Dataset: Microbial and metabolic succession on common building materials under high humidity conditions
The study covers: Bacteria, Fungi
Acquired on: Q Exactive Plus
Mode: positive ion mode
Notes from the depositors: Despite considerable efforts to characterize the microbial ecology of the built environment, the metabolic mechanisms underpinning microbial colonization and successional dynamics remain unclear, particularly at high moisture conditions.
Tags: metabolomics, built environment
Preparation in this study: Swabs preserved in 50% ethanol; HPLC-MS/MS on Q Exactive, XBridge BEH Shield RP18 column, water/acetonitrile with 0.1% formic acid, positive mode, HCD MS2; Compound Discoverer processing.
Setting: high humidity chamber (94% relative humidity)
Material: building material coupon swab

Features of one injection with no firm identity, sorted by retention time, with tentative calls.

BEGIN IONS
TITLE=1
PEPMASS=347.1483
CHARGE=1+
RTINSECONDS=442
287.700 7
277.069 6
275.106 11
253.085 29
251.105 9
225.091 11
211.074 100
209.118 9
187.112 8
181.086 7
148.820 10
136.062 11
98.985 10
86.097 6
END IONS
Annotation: Likely formula C19H22O6 ([M+H]+, ion C19H23O6+). Estimated probability 0.73.
Assigned peaks: 181.086 C10H13O3+; 187.112 C13H15O+; 211.074 C14H11O2+; 225.091 C15H13O2+; 251.105 C17H15O2+ loss of C2H8O4; 253.085 C16H13O3+ loss of C3H10O3; 275.106 C19H15O2+ loss of H8O4; 277.069 C14H13O6+ loss of C5H10
Possible structures for C19H22O6 [M+H]+ (probability): Oc1ccc2cc1-c1cc(ccc1O)CC(O)C(O)CC(O)C(O)C2 48%; Oc1ccc2cc1-c1cc(ccc1O)CC(O)C(O)C(O)CC(O)C2 8%; other 44%

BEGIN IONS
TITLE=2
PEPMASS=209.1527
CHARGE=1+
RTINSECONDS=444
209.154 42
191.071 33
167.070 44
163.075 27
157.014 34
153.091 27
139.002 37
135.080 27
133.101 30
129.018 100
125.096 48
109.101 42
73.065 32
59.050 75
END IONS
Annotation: Likely formula C13H20O2 ([M+H]+, ion C13H21O2+). Estimated probability 0.73.
Assigned peaks: 59.050 C3H7O+; 73.065 C4H9O+; 109.101 C8H13+; 125.096 C8H13O+ loss of C5H8O; 133.101 C10H13+ loss of C3H8O2; 135.080 C9H11O+ loss of C4H10O; 153.091 C9H13O2+ loss of C4H8; 209.154 C13H21O2+ (precursor)

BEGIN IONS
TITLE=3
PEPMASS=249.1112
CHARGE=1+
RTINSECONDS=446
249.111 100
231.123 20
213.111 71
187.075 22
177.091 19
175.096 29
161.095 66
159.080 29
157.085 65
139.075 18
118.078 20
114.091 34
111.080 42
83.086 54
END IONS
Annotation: Composition C14H17O4+; not identified further. Estimated probability 0.94.
Assigned peaks: 83.086 C6H11+; 111.080 C7H11O+; 118.078 C9H10+•; 139.075 C8H11O2+; 157.085 C8H13O3+ loss of C6H4O; 159.080 C11H11O+ loss of C3H6O3; 161.095 C11H13O+ loss of C3H4O3; 177.091 C11H13O2+ loss of C3H4O2; 187.075 C12H11O2+ loss of C2H6O2; 249.111 C14H17O4+ (precursor)

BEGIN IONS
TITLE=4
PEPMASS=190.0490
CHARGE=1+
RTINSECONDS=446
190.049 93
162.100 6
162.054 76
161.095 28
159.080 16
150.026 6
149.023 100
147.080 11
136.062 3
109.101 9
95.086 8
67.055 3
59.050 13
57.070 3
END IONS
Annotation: Composition C10H8NO3+; not identified further. This scan alone may not settle the call. Estimated probability 0.98.
Assigned peaks: 149.023 C8H5O3+ loss of C2H3N; 162.054 C9H8NO2+ loss of CO; 190.049 C10H8NO3+ (precursor)

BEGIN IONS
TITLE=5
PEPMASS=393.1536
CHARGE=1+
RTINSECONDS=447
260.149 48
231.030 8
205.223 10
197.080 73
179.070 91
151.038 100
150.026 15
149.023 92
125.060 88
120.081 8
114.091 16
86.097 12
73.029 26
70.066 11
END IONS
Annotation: The ion at 197.080 would be the monomer if this is a proton-bound dimer. By mass alone: 125.060 C7H9O2+, 120.081 C8H10N+, 114.091 C6H12NO+, 86.097 C5H12N+, 73.029 C3H5O2+, 70.066 C4H8N+.

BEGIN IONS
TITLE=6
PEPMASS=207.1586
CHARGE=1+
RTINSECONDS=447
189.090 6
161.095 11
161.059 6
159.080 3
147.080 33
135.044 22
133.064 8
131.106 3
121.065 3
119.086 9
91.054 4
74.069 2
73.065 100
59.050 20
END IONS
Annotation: Likely formula C10H22O4 ([M+H]+, ion C10H23O4+). This scan alone may not settle the call. Estimated probability 0.74.
Assigned peaks: 59.050 C3H7O+; 73.065 C4H9O+; 91.054 C7H7+; 119.086 C9H11+ loss of CH12O4
Possible structures for C10H22O4 [M+H]+ (probability): COCC(C)OCC(C)OCC(C)O 11%; other 89%

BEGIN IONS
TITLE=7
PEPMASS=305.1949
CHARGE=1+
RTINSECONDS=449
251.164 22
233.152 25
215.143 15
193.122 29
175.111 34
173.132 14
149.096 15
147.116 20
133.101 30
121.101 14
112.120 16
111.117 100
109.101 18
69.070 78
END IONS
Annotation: Likely formula C15H28O6 ([M+H]+, ion C15H29O6+). Estimated probability 0.78.
Assigned peaks: 69.070 C5H9+; 109.101 C8H13+; 111.117 C8H15+; 121.101 C9H13+; 133.101 C10H13+; 147.116 C11H15+; 149.096 C10H13O+; 173.132 C13H17+; 175.111 C12H15O+; 193.122 C12H17O2+; 215.143 C15H19O+ loss of H10O5; 233.152 C15H21O2+ loss of H8O4; 251.164 C15H23O3+ loss of 3 H2O

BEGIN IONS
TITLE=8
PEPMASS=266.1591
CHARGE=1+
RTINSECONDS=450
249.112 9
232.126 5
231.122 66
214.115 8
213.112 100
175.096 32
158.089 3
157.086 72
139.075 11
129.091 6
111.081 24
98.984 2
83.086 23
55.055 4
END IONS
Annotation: A weak lead: MG 8:1;O2, C11H20O6, [M+NH4]+. Estimated probability 0.77.
Assigned peaks: 83.086 C6H11+; 111.081 C7H11O+; 129.091 C7H13O2+; 139.075 C8H11O2+; 157.086 C8H13O3+; 175.096 C8H15O4+ loss of C3H9NO2; 213.112 C11H17O4+ loss of 2 H2O + NH3; 231.122 C11H19O5+ loss of H2O + NH3

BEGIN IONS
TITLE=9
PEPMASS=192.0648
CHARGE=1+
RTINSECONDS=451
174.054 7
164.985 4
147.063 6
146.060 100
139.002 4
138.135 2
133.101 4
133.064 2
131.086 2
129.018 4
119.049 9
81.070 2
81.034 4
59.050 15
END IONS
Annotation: [M+H]+ of C10H9NO3; best candidate, uncertain: 5-hydroxyindole-3-acetic acid, O=C(O)Cc1c[nH]c2ccc(O)cc12. Class: Indoles and derivatives. Estimated probability 0.54.
Assigned peaks: 119.049 C8H7O+ loss of C2H3NO2; 146.060 C9H8NO+ loss of CH2O2; 174.054 C10H8NO2+ loss of H2O
Possible structures for C10H9NO3 [M+H]+ (probability): 5-hydroxyindole-3-acetic acid, O=C(O)Cc1c[nH]c2ccc(O)cc12 54%; (2-oxo-2,3-dihydro-1H-indol-3-yl)acetic acid, O=C(O)CC1C(O)=Nc2ccccc21 7%; other 39%

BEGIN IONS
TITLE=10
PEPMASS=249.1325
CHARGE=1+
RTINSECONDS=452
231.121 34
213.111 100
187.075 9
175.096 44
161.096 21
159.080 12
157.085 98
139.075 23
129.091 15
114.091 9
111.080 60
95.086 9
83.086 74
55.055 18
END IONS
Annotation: A weak lead: MG 8:1;O2, C11H20O6, [M+H]+. Estimated probability 0.55.
Assigned peaks: 55.055 C4H7+; 83.086 C6H11+; 95.086 C7H11+; 111.080 C7H11O+; 129.091 C7H13O2+; 139.075 C8H11O2+; 157.085 C8H13O3+ loss of C3H8O3; 159.080 C11H11O+ loss of H10O5; 175.096 C8H15O4+ loss of C3H6O2; 213.111 C11H17O4+ loss of 2 H2O; 231.121 C11H19O5+ loss of H2O

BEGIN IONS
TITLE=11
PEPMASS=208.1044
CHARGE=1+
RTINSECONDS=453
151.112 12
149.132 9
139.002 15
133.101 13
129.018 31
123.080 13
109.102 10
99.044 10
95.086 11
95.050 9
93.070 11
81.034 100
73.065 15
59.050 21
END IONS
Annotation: By mass alone: 133.101 C10H13+, 99.044 C5H7O2+, 95.050 C6H7O+, 81.034 C5H5O+, 73.065 C4H9O+, 59.050 C3H7O+.

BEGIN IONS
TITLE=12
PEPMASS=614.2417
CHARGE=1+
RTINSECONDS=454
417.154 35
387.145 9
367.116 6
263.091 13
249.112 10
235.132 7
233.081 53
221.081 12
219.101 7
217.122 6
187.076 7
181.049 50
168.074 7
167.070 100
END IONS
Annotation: [M+NH4]+ of C28H36O14; a weak lead is COc1cc(C(=O)C2COC(c3cc(OC)c(OC4OC(CO)C(O)C(O)C4O)c(OC)c3)C2CO)cc(OC)c1O or something close to it. Class: Lignan glycosides. Estimated probability 0.51.
Assigned peaks: 167.070 C9H11O3+; 181.049 C9H9O4+; 187.076 C12H11O2+; 217.122 C14H17O2+; 219.101 C13H15O3+; 221.081 C12H13O4+; 233.081 C13H13O4+; 235.132 C14H19O3+; 249.112 C14H17O4+; 263.091 C14H15O5+; 387.145 C21H23O7+; 417.154 C22H25O8+

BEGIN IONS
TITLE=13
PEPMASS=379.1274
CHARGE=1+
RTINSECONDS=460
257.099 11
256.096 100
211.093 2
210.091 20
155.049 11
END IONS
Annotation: Tentative formulas, best first: C13H23N4O7S+, score 0.17.

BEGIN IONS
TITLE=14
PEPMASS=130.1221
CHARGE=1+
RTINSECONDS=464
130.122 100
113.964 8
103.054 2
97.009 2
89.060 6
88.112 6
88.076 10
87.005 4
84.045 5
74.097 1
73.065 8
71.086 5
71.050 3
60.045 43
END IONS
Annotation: Likely formula C7H15NO ([M+H]+, ion C7H16NO+). Estimated probability 0.87.
Assigned peaks: 60.045 C2H6NO+ loss of C5H10; 71.050 C4H7O+ loss of C3H9N; 71.086 C5H11+ loss of C2H5NO; 73.065 C4H9O+ loss of C3H7N; 88.076 C4H10NO+ loss of C3H6; 88.112 C5H14N+ loss of C2H2O; 130.122 C7H16NO+ (precursor)
Possible structures for C7H15NO [M+H]+ (probability): N-pentylacetamide, CCCCCNC(C)=O 7%; N-(3-Methylbutyl)acetamide, CC(=O)NCCC(C)C 4%; other 89%

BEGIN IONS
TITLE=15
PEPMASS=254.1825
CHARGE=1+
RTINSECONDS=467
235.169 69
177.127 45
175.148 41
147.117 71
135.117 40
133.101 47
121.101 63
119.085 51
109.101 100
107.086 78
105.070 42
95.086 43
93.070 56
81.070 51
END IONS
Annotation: Ion formula probably C15H25O3+. What was isolated is the M+1 isotope of that ion. Estimated probability 0.85.

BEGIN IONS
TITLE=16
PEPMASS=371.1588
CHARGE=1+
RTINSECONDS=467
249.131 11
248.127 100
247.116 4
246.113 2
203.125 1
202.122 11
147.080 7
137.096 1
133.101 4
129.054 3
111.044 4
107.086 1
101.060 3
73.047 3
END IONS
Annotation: Likely formula C20H22N2O5 ([M+H]+, ion C20H23N2O5+). Estimated probability 0.71.
Assigned peaks: 133.101 C10H13+; 147.080 C10H11O+; 202.122 C13H16NO+; 248.127 C14H18NO3+

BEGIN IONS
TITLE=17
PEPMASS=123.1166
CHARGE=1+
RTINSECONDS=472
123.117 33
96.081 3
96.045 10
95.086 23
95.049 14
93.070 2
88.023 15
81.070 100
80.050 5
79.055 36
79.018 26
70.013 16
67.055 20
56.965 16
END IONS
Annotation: Composition C9H15+; not identified further. This scan alone may not settle the call. Estimated probability 0.98.
Assigned peaks: 67.055 C5H7+ loss of C4H8; 79.055 C6H7+ loss of C3H8; 81.070 C6H9+ loss of C3H6; 95.086 C7H11+ loss of C2H4; 123.117 C9H15+ (precursor)

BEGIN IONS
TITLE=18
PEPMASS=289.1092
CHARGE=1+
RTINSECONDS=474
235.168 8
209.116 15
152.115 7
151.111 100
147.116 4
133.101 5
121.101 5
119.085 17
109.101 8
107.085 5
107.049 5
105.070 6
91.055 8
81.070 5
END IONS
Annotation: Ion formula probably C13H21O5S+. Estimated probability 0.62.
Assigned peaks: 81.070 C6H9+; 91.055 C7H7+; 105.070 C8H9+; 107.049 C7H7O+; 107.085 C8H11+; 109.101 C8H13+; 119.085 C9H11+; 121.101 C9H13+; 133.101 C10H13+; 147.116 C11H15+; 151.111 C10H15O+; 209.116 C12H17O3+ loss of CH4O2S
Possible structures for C13H20O5S [M+H]+ (probability): CC1(C)C2CCC1(CS(=O)(=O)OCC1CO1)C(=O)C2 20%; CC(=O)COS(=O)(=O)CC12CCC(CC1=O)C2(C)C 17%; CC1(C)C2CCC1(CS(=O)(=O)C1OC1CO)C(=O)C2 10%; CCC(=O)OS(=O)(=O)CC12CCC(CC1=O)C2(C)C 7%; other 46%

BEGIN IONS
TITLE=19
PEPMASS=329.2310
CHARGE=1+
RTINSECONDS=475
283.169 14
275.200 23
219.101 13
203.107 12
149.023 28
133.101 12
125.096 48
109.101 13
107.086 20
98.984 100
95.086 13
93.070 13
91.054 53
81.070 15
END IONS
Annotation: Ion formula probably C18H33O5+. Estimated probability 0.66.
Assigned peaks: 81.070 C6H9+; 91.054 C7H7+; 93.070 C7H9+; 95.086 C7H11+; 107.086 C8H11+; 109.101 C8H13+; 125.096 C8H13O+; 133.101 C10H13+; 275.200 C18H27O2+ loss of 3 H2O

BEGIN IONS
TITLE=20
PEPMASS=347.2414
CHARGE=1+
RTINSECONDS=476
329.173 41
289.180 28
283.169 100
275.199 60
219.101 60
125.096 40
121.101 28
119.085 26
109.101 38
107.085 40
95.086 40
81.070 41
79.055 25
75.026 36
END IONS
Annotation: Ion formula probably C18H35O6+. This spectrum alone may not be enough to confirm it. Estimated probability 0.58.
Assigned peaks: 79.055 C6H7+; 81.070 C6H9+; 95.086 C7H11+; 107.085 C8H11+; 109.101 C8H13+; 119.085 C9H11+; 121.101 C9H13+; 125.096 C8H13O+; 275.199 C18H27O2+ loss of H8O4

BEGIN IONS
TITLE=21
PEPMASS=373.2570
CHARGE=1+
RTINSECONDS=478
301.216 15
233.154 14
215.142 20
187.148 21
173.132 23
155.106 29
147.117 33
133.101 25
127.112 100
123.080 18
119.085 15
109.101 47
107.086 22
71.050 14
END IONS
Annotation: Likely formula C20H36O6 ([M+H]+, ion C20H37O6+). Class: Prenol lipids. Estimated probability 0.85.
Assigned peaks: 71.050 C4H7O+; 107.086 C8H11+; 109.101 C8H13+; 119.085 C9H11+; 123.080 C8H11O+; 127.112 C8H15O+; 133.101 C10H13+; 147.117 C11H15+; 155.106 C9H15O2+; 173.132 C13H17+; 187.148 C14H19+; 301.216 C20H29O2+ loss of H8O4

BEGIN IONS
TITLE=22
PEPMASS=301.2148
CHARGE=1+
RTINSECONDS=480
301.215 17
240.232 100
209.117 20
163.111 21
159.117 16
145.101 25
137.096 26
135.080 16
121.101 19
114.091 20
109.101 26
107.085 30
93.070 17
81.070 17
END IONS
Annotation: Ion formula probably C20H29O2+. Estimated probability 0.86.
Assigned peaks: 81.070 C6H9+; 93.070 C7H9+; 107.085 C8H11+; 109.101 C8H13+; 121.101 C9H13+; 135.080 C9H11O+; 137.096 C9H13O+; 145.101 C11H13+; 159.117 C12H15+; 163.111 C11H15O+; 301.215 C20H29O2+ (precursor)

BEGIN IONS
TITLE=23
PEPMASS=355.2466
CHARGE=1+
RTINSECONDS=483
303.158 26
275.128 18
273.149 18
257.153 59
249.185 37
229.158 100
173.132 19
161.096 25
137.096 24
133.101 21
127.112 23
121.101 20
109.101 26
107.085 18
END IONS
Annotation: Ion formula probably C20H35O5+. Estimated probability 0.59.
Assigned peaks: 107.085 C8H11+; 109.101 C8H13+; 121.101 C9H13+; 127.112 C8H15O+; 133.101 C10H13+; 137.096 C9H13O+; 161.096 C11H13O+; 173.132 C13H17+; 249.185 C16H25O2+; 257.153 C17H21O2+ loss of C3H14O3

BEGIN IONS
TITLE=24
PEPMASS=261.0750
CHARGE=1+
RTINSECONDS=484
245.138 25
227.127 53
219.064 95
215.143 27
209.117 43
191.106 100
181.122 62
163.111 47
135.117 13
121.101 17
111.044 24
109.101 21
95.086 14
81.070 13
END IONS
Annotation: Likely formula C14H12O5 ([M+H]+, ion C14H13O5+). Some main peaks are unassigned, so the spectrum may be mixed.

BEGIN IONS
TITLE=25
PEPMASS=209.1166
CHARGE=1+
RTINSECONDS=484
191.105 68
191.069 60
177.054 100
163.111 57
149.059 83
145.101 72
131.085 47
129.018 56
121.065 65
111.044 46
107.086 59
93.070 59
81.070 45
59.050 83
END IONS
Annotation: Composition C12H17O3+; not identified further. Possibly formed in the source. Estimated probability 0.99.
Assigned peaks: 59.050 C3H7O+; 81.070 C6H9+; 93.070 C7H9+; 107.086 C8H11+; 111.044 C6H7O2+ loss of C6H10O; 121.065 C8H9O+ loss of C4H8O2; 131.085 C10H11+ loss of C2H6O3; 145.101 C11H13+ loss of CH2O2 + H2O; 149.059 C9H9O2+ loss of C3H8O; 163.111 C11H15O+ loss of CH2O2

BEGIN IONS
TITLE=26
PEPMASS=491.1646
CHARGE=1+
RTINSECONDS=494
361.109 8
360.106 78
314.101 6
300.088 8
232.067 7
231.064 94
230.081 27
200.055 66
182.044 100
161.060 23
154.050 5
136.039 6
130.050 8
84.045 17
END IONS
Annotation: By mass alone: 154.050 C7H8NO3+, 130.050 C5H8NO3+, 84.045 C4H6NO+.

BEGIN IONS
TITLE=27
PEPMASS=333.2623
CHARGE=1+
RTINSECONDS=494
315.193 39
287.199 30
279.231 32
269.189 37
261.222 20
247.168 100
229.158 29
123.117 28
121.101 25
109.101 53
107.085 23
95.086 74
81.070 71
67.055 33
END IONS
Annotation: Likely formula C18H36O5 ([M+H]+, ion C18H37O5+). Class: Fatty Acyls. Estimated probability 0.94.
Assigned peaks: 67.055 C5H7+; 81.070 C6H9+; 95.086 C7H11+; 107.085 C8H11+; 109.101 C8H13+; 121.101 C9H13+; 123.117 C9H15+; 261.222 C18H29O+ loss of H8O4; 279.231 C18H31O2+ loss of 3 H2O

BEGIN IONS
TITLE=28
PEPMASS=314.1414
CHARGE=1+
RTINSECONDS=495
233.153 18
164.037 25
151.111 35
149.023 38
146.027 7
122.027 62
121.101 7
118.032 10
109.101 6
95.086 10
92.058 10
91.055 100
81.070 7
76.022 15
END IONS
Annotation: Tentative formulas, best first: C15H24NO4S+, score 0.80. Top candidate: [M+H]+ of C15H23NO4S. If C15H24NO4S+: fragments: 233.153 C15H21O2+, 164.037 C5H10NO3S+, 151.111 C10H15O+, 149.023 C8H5O3+, 146.027 C5H8NO2S+, 122.027 C3H8NO2S+, 121.101 C9H13+, 118.032 C4H8NOS+, 109.101 C8H13+, 95.086 C7H11+, 91.055 C7H7+, 81.070 C6H9+, 76.022 C2H6NS+. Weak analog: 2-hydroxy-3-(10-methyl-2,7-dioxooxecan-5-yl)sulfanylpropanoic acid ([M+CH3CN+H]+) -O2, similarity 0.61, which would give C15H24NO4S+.

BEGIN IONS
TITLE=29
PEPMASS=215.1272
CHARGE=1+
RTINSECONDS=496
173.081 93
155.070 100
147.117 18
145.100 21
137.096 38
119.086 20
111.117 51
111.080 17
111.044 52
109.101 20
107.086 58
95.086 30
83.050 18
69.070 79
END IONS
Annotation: Likely formula C11H18O4 ([M+H]+, ion C11H19O4+). Estimated probability 0.77.
Assigned peaks: 69.070 C5H9+; 83.050 C5H7O+; 95.086 C7H11+; 107.086 C8H11+; 109.101 C8H13+; 111.044 C6H7O2+; 111.080 C7H11O+; 111.117 C8H15+; 119.086 C9H11+ loss of C2H8O4; 137.096 C9H13O+ loss of C2H6O3; 155.070 C8H11O3+ loss of C3H8O; 173.081 C8H13O4+ loss of C3H6
